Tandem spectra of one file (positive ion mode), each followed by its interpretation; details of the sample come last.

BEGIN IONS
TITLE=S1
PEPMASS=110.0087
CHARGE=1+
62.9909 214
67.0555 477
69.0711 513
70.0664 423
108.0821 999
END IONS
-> No confident match or formula. Eluted at 3.4 min.

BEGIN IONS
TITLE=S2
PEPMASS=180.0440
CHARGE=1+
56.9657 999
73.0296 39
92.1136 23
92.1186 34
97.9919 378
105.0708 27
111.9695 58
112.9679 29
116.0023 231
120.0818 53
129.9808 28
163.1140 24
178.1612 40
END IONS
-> Reads as calcium adduct ion (CaC6H10N3O+). Eluted at 3.4 min.

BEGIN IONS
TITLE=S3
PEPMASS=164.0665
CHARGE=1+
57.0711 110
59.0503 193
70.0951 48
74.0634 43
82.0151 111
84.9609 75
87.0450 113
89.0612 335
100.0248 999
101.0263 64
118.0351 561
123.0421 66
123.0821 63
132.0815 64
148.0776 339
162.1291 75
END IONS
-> Reads as magnesium adduct ion (MgC6H10N3O+). A better scan would help confirm this. Eluted at 3.4 min.

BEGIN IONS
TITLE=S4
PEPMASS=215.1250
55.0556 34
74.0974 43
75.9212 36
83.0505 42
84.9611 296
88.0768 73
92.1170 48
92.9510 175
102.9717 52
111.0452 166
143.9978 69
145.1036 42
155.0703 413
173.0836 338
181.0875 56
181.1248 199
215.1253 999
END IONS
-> Not annotated. Eluted at 3.4 min.

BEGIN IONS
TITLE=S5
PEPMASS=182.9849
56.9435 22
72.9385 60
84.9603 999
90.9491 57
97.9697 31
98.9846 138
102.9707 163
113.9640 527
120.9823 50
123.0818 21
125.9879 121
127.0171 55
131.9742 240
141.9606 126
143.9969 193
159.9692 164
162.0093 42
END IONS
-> Reads as inorganic or metal-containing ion. Eluted at 3.5 min.

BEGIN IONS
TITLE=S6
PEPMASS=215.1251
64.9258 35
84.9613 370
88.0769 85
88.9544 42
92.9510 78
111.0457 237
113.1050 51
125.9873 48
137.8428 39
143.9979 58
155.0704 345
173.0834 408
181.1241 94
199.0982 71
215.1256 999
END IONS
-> Unassigned. Eluted at 3.6 min.

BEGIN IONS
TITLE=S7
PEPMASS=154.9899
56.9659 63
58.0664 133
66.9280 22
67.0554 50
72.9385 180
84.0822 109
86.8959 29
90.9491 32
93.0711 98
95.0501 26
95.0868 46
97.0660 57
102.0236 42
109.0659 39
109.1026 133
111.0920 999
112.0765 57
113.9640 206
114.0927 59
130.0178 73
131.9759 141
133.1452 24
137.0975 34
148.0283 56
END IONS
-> Not annotated. Eluted at 3.5 min.

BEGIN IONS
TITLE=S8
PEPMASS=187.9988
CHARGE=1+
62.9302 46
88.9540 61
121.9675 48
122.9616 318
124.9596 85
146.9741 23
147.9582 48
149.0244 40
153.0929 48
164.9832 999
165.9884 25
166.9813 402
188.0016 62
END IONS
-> Reads as inorganic or metal-containing ion. Eluted at 3.5 min.

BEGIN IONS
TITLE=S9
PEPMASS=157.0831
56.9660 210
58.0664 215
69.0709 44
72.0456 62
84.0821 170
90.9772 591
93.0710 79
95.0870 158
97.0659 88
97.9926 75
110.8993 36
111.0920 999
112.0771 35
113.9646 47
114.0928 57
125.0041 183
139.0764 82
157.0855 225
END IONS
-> Small ions: 111.0920 C6H11N2+. Eluted at 3.5 min.

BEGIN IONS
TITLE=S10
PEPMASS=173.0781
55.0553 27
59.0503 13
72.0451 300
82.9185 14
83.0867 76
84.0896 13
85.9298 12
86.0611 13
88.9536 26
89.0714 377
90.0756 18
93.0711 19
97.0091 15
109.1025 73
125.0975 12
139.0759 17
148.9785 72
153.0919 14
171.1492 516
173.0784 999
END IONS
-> No annotation. Eluted at 3.4 min.

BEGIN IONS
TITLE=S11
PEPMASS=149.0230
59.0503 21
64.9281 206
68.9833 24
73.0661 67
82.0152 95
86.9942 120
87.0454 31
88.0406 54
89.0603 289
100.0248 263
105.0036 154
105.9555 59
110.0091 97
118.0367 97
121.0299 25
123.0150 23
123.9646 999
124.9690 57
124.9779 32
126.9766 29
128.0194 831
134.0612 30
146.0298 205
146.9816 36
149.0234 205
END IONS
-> No confident match or formula. Eluted at 3.5 min.

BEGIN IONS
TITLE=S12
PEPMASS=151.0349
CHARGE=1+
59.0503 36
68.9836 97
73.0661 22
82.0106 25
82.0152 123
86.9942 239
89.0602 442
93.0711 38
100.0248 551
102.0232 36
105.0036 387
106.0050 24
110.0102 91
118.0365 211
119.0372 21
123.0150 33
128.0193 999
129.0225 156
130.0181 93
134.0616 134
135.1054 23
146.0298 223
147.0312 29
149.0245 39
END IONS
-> Reads as magnesium adduct ion (MgC5H7N2O2+). Eluted at 3.4 min.

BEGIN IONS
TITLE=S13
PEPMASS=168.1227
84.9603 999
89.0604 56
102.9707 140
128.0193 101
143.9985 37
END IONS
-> Composition C6H18NO4+; not identified further. Some main peaks are unassigned, so the spectrum may be mixed. Eluted at 3.4 min.

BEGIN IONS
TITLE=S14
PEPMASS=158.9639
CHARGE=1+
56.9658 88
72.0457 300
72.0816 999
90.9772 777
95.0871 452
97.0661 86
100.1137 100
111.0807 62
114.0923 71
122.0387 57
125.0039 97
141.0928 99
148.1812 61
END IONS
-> No confident match or formula. Eluted at 3.4 min.

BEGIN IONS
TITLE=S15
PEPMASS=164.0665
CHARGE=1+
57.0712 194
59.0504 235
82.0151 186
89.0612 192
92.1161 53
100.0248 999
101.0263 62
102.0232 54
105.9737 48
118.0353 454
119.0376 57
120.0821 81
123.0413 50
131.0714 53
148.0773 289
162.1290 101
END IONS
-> Reads as magnesium adduct ion (MgC6H10N3O+). A better scan would help confirm this. Eluted at 3.5 min.

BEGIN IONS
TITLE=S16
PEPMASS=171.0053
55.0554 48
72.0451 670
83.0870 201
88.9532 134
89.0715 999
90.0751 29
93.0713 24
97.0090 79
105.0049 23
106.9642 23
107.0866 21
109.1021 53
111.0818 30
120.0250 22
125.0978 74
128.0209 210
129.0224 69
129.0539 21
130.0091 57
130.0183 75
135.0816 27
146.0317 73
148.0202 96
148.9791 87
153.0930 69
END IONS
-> Not annotated. Eluted at 3.5 min.

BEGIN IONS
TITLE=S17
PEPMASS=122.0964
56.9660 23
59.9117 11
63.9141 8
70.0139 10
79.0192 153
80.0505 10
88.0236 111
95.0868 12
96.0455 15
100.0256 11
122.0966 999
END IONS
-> Composition C8H12N+; not identified further. A better scan would help confirm this. Eluted at 3.5 min.

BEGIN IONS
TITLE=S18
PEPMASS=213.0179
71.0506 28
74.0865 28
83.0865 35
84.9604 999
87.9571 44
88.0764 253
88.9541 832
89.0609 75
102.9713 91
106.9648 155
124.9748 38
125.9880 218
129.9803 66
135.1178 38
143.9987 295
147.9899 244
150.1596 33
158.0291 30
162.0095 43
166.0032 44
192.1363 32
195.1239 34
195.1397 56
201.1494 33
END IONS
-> Small ions: 89.0609 C4H9O2+. Eluted at 3.4 min.

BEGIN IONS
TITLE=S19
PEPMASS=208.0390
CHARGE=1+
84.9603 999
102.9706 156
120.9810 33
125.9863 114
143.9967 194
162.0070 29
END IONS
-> Reads as calcium adduct ion (CaC7H10N3O2+). Eluted at 3.4 min.

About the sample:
Study organism: Law enforcement seizures, Powder
Preparation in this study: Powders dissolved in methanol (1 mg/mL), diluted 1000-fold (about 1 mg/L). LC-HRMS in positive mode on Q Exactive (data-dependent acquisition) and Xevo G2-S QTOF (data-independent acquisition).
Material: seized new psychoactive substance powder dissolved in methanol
Extract: methanol
Title: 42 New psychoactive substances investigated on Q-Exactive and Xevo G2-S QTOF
